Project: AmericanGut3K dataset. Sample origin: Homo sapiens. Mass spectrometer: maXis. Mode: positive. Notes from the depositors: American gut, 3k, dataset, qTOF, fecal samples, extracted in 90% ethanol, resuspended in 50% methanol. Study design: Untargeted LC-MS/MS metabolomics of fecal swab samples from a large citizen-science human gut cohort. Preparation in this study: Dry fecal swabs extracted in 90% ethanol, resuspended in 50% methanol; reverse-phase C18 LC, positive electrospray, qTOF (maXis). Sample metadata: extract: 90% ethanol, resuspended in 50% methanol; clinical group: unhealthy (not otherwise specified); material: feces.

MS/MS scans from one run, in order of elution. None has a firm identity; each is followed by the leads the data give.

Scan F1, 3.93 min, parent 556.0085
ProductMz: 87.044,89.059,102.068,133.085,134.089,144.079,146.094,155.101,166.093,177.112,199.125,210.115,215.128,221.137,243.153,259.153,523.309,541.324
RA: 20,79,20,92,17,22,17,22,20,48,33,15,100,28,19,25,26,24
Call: Low-mass fragments fit 89.059 C4H9O2+, 87.044 C4H7O2+. Commonly read as 89.059 (polyethylene glycol unit), though other structures fit.

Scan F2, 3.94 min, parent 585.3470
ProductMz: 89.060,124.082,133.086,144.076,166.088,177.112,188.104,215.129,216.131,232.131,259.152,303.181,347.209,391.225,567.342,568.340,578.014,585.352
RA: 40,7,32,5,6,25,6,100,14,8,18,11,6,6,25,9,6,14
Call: Ion formula probably C27H53O13+. This scan alone may not settle the call.

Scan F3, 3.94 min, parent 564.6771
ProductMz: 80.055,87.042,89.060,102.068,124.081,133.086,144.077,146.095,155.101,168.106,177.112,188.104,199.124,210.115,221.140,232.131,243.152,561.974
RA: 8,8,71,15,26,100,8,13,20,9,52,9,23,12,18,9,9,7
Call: Low-mass fragments fit 89.060 C4H9O2+. Commonly read as 89.060 (polyethylene glycol unit), though other structures fit.

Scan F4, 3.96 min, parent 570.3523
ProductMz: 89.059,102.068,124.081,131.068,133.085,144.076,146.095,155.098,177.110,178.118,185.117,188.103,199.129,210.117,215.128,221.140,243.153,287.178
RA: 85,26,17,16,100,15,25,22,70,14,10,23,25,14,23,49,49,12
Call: Low-mass fragments fit 144.076 C5H10N3O2+, 89.059 C4H9O2+. Commonly read as 89.059 (polyethylene glycol unit), though other structures fit.

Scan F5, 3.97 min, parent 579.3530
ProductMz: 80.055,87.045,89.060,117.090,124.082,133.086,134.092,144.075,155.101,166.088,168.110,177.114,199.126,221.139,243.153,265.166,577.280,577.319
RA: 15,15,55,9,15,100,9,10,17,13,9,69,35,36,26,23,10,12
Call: Ion formula probably C32H51O9+. This scan alone may not settle the call.

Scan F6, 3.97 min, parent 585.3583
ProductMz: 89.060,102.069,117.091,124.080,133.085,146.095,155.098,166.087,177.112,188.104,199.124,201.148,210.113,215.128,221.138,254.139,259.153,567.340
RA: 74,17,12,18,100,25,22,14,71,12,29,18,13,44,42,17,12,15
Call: Low-mass fragments fit 117.091 C6H13O2+.

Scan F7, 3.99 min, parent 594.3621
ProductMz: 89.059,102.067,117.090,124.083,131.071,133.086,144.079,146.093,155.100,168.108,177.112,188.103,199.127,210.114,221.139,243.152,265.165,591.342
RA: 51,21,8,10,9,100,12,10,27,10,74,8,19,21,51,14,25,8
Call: Low-mass fragments fit 89.059 C4H9O2+. Commonly read as 89.059 (polyethylene glycol unit), though other structures fit.

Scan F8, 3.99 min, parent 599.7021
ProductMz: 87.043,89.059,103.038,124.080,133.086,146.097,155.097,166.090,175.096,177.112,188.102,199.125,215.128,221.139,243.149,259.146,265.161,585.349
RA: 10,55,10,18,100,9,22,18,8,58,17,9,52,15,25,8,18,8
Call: Low-mass fragments fit 146.097 C10H12N+, 103.038 C4H7O3+, 89.059 C4H9O2+, 87.043 C4H7O2+. Commonly read as 89.059 (polyethylene glycol unit), though other structures fit.

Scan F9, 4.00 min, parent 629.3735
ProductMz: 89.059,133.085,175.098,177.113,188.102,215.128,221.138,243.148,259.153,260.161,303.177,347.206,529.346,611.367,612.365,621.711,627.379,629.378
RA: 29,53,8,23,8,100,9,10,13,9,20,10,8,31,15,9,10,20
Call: Ion C29H57O14+, likely [M+H]+ of C29H56O14; structure open. This scan alone may not settle the call.
Ranked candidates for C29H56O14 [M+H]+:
- C#CCOCCOCCOCCOCCOCCOCCOCCOCCOCCOCCOCCOCCOCCO (27%)
- none of these (73%)
Assigned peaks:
- 89.059 = C4H9O2+
- 215.128 = C11H19O4+
- 221.138 = C10H21O5+
- 259.153 = C13H23O5+
- 347.206 = C17H31O7+
- 629.378 = C29H57O14+ precursor

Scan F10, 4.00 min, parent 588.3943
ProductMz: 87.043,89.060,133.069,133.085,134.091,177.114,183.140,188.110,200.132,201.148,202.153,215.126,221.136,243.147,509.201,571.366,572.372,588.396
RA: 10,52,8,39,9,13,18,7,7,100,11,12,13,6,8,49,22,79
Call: Ion formula probably C27H58NO12+.
Assigned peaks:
- 87.043 = C4H7O2+
- 89.060 = C4H9O2+
- 201.148 = C11H21O3+
- 571.366 = C27H55O12+ loss of NH3
- 588.396 = C27H58NO12+ precursor

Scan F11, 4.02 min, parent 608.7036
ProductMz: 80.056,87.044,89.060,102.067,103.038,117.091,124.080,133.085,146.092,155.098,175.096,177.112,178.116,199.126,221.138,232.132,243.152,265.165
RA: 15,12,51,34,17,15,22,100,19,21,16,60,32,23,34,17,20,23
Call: Low-mass fragments fit 146.092 C5H12N3O2+, 117.091 C6H13O2+, 103.038 C4H7O3+, 89.060 C4H9O2+, 87.044 C4H7O2+. Commonly read as 89.060 (polyethylene glycol unit), though other structures fit.

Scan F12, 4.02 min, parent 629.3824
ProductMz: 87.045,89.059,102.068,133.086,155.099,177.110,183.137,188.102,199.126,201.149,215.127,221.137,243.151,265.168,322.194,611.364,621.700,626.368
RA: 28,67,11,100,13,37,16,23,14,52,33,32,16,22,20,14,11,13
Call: Low-mass fragments fit 89.059 C4H9O2+. Commonly read as 89.059 (polyethylene glycol unit), though other structures fit.

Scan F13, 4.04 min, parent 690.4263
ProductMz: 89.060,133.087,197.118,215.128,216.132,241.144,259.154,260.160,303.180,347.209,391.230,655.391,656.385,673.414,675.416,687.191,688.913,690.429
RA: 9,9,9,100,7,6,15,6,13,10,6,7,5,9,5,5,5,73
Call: Ion C31H64NO15+, likely [M+NH4]+ of C31H60O15; structure open.
Ranked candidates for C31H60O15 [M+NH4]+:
- O=C(O)CCCCCCCC(=O)OCCOCCOCCOCCOCCOCCOCCOCCOCCOCCOCCO (in silico) (19%)
- none of these (81%)
Assigned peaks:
- 89.060 = C4H9O2+
- 197.118 = C11H17O3+
- 215.128 = C11H19O4+
- 241.144 = C13H21O4+
- 259.154 = C13H23O5+
- 303.180 = C15H27O6+
- 347.209 = C20H29NO4+•
- 655.391 = C31H59O14+ loss of H2O + NH3
- 656.385 = C30H58NO14+ loss of CH6O
- 690.429 = C31H64NO15+ precursor

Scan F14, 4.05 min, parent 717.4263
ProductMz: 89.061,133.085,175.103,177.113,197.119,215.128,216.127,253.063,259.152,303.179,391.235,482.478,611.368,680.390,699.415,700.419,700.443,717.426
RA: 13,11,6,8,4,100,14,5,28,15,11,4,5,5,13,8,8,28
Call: Ion C33H65O16+, likely [M+H]+ of C33H64O16; structure open. This scan alone may not settle the call.
Ranked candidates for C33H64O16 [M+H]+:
- O=C(O)CCCCCCCC(=O)OCCOCCOCCOCCOCCOCCOCCOCCOCCOCCOCCOCCO (in silico) (7%)
- O=C(CCCCCCCC(=O)OCCOCCOCCOCCOCCOCCO)OCCOCCOCCOCCOCCOCCO (in silico) (3%)
- none of these (90%)
Assigned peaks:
- 215.128 = C11H19O4+
- 303.179 = C15H27O6+
- 699.415 = C33H63O15+ loss of H2O
- 717.426 = C33H65O16+ precursor

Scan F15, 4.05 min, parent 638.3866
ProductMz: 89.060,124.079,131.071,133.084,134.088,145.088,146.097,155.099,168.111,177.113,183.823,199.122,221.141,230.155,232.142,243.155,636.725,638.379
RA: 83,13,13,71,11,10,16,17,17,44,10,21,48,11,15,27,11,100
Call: Low-mass fragments fit 146.097 C10H12N+, 131.071 C6H11O3+, 89.060 C4H9O2+. Commonly read as 89.060 (polyethylene glycol unit), though other structures fit.

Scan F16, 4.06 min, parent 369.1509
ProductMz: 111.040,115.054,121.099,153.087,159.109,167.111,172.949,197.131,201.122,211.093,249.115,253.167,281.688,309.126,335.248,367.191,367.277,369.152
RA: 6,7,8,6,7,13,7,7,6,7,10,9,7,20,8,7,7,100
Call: Ion formula probably C16H26NaO8+. This scan alone may not settle the call.

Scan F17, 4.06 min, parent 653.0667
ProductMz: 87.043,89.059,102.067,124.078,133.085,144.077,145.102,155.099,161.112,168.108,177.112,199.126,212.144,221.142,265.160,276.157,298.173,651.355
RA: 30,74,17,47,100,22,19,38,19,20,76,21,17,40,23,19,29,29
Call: Low-mass fragments fit 145.102 C11H13+, 89.059 C4H9O2+, 87.043 C4H7O2+. Commonly read as 89.059 (polyethylene glycol unit), though other structures fit.

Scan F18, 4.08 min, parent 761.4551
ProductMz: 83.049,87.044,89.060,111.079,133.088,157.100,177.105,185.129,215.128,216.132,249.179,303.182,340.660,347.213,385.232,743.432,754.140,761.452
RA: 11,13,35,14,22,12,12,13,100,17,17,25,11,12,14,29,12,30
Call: Ion formula probably C35H69O17+. This scan alone may not settle the call.

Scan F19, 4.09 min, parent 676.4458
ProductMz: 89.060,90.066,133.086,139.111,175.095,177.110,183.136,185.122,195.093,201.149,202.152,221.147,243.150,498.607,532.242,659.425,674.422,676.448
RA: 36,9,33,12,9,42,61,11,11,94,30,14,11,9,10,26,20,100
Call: Ion formula probably C31H66NO14+.

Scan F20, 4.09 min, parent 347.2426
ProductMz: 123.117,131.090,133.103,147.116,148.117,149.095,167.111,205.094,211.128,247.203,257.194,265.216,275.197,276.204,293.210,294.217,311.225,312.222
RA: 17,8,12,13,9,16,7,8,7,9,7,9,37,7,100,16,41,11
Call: Ion C18H35O6+, likely [M+H]+ of C18H34O6; structure open. This scan alone may not settle the call.
Ranked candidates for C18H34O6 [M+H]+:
- Phloionic acid, O=C(O)CCCCCCCC(O)C(O)CCCCCCCC(=O)O (32%)
- none of these (68%)
Assigned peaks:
- 123.117 = C9H15+
- 147.116 = C11H15+
- 149.095 = C10H13O+
- 265.216 = C17H29O2+ loss of CH6O4
- 293.210 = C18H29O3+ loss of 3 H2O
- 294.217 = C18H30O3+•

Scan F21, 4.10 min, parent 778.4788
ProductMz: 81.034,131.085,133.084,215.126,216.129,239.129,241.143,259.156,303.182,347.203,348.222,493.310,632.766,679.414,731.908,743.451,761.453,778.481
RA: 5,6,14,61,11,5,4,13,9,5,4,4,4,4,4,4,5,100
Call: The ion is C35H72NO17+. This scan alone may not settle the call.
Assigned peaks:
- 81.034 = C5H5O+
- 131.085 = C10H11+
- 215.126 = C11H19O4+
- 241.143 = C13H21O4+
- 259.156 = C16H21NO2+•
- 303.182 = C18H25NO3+•
- 761.453 = C35H69O17+ loss of NH3
- 778.481 = C35H72NO17+ precursor

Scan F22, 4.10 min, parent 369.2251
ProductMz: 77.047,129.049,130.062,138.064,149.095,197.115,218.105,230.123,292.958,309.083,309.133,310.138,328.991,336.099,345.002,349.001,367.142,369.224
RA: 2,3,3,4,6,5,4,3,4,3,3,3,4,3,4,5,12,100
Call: Ion formula probably C18H34NaO6+. Another ion of the same compound would help confirm this.

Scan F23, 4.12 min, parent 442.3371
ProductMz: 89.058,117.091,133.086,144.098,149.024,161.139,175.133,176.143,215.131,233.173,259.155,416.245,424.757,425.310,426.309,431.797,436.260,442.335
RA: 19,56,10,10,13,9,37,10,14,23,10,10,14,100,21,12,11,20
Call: [M+NH4]+ of C21H44O8; a weak lead is PPG (7), CC(O)COC(C)COC(C)COC(C)COC(C)COC(C)COC(C)CO or something close to it.
Ranked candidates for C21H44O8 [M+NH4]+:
- PPG (7), CC(O)COC(C)COC(C)COC(C)COC(C)COC(C)COC(C)CO (32%)
- CC(O)COCC(C)OCC(C)OCC(C)OCC(C)OCC(C)OCC(C)O (3%)
- none of these (65%)
Assigned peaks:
- 117.091 = C6H13O2+
- 175.133 = C9H19O3+
- 176.143 = C12H18N+
- 425.310 = C21H45O8+ loss of NH3
- 442.335 = C21H48NO8+ precursor

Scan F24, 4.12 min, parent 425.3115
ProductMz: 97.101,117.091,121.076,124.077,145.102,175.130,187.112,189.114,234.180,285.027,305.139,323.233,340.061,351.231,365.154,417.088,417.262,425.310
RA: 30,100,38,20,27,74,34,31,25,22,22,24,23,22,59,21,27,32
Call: Likely PPG (7), CC(O)COC(C)COC(C)COC(C)COC(C)COC(C)COC(C)CO (C21H44O8, [M+H]+).

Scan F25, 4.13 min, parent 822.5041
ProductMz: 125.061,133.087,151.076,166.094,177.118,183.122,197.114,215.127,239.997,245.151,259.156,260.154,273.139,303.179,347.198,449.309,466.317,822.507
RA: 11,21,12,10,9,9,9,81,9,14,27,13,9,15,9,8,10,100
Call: The ion is C37H76NO18+. This scan alone may not settle the call.
Assigned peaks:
- 151.076 = C9H11O2+
- 215.127 = C11H19O4+
- 239.997 = C5H6NO10+
- 259.156 = C16H21NO2+•
- 303.179 = C15H27O6+
- 347.198 = C24H27O2+
- 449.309 = C23H45O8+
- 822.507 = C37H76NO18+ precursor
